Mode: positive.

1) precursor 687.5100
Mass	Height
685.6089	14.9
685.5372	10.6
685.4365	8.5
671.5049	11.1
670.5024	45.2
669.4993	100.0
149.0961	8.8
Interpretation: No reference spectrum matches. Candidate ion formulas, none certain: C37H72N2O7P+ 0.15. Neutral losses: H2O to 669.4993. RT = 25.5 min

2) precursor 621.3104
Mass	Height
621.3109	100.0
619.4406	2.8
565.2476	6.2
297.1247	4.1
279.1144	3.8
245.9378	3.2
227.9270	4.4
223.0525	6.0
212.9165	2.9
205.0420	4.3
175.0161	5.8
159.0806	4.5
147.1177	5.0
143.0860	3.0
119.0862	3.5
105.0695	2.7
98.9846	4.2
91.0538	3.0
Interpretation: Tentatively CC(C)(C)c1ccc(OP2OCC3(CO2)COP(=O)(Oc2ccc(C(C)(C)C)cc2C(C)(C)C)OC3)c(C(C)(C)C)c1 or a related isomer (C33H50O7P2, [M+H]+). Confidence 0.51. RT = 19.6 min.
Ranked candidates for C33H50O7P2 [M+H]+: CC(C)(C)c1ccc(OP2OCC3(CO2)COP(=O)(Oc2ccc(C(C)(C)C)cc2C(C)(C)C)OC3)c(C(C)(C)C)c1 (20%); CC(C)(C)c1ccc(OP2(=O)OCC3(CO2)COP(=O)(c2ccc(C(C)(C)C)cc2C(C)(C)C)OC3)c(C(C)(C)C)c1 (in silico) (8%); not listed (72%)
Assigned peaks: 91.0538 C7H7+; 98.9846 H4O4P+; 105.0695 C8H9+; 119.0862 C9H11+; 143.0860 C11H11+; 147.1177 C11H15+; 159.0806 C11H11O+; 175.0161 C6H8O4P+; 223.0525 C11H12O3P+; 279.1144 C15H20O3P+; 297.1247 C15H22O4P+; 565.2476 C29H43O7P2+ (loss of C4H8); 621.3109 C33H51O7P2+ (precursor)

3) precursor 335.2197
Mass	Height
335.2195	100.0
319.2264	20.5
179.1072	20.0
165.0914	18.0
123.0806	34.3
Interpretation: Best ion formula, uncertain: C18H32NaO4+. Confidence 0.82. RT = 14.6 min.
Assigned peaks: 123.0806 C8H11O+; 165.0914 C10H13O2+; 179.1072 C11H15O2+; 335.2195 C18H32NaO4+ (precursor)

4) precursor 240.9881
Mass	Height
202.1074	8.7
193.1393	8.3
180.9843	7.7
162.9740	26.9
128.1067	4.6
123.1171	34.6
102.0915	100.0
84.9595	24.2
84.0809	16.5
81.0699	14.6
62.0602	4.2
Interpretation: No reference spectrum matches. No formula scored well. RT = 1.4 min

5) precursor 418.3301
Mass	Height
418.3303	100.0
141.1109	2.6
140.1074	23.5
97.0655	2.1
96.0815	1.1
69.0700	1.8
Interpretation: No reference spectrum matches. Candidate ion formulas, none certain: C26H44NO3+ 0.28. Small ions: 140.1074 C8H14NO+, 97.0655 C6H9O+, 69.0700 C5H9+. RT = 21.3 min

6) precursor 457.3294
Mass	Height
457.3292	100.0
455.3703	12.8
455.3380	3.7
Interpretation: The ion is C24H50KO5+. This ion alone may not settle the call. RT = 20.2 min

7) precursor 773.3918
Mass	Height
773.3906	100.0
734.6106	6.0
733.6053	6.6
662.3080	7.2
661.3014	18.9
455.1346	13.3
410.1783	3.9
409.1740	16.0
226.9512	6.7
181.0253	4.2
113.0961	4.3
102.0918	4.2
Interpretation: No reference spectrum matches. No formula scored well. Small ions: 113.0961 C7H13O+, 102.0918 C5H12NO+. RT = 20.0 min

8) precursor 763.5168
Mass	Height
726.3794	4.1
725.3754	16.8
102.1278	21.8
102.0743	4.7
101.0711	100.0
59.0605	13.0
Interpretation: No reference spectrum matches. No formula scored well. Small ions: 102.1278 C6H16N+, 101.0711 C4H9N2O+, 59.0605 C2H7N2+. RT = 24.3 min

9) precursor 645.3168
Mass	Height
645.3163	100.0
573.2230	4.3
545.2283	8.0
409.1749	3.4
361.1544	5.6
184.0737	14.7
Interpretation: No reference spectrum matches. Candidate ion formulas, none certain: C37H45N2O8+ 0.10. RT = 17.5 min

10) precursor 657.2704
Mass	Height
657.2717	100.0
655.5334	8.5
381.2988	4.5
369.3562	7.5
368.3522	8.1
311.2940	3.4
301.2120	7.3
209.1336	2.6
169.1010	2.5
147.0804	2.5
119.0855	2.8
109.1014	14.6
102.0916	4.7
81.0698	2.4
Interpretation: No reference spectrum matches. No formula scored well. Small ions: 169.1010 C13H13+, 119.0855 C9H11+, 109.1014 C8H13+, 102.0916 C5H12NO+, 81.0698 C6H9+. RT = 19.5 min

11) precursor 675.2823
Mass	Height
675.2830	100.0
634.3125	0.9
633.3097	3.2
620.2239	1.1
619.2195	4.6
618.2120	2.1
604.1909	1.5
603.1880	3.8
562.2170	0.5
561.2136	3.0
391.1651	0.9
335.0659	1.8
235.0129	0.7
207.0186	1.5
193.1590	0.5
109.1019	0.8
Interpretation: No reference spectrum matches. No formula scored well. Neutral losses: C4H8 to 619.2195. Small ions: 109.1019 C8H13+. RT = 16.9 min

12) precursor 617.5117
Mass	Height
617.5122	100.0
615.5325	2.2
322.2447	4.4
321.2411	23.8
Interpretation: C37H70NaO5+; most likely C37H70O5 as [M+Na]+. No structure assigned. A better scan would help confirm this. Confidence 0.90. RT = 24.3 min.
Assigned peaks: 321.2411 C18H34NaO3+; 617.5122 C37H70NaO5+ (precursor)

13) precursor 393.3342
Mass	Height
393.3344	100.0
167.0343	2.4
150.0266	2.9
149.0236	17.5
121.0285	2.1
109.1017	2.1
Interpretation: Best ion formula, uncertain: C23H46NaO3+. A better scan would help confirm this. RT = 21.0 min

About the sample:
Organism or sample type: Pseudo-nitzschia multistriata
Acquired on: Bruker Daltonics maXis series
Preparation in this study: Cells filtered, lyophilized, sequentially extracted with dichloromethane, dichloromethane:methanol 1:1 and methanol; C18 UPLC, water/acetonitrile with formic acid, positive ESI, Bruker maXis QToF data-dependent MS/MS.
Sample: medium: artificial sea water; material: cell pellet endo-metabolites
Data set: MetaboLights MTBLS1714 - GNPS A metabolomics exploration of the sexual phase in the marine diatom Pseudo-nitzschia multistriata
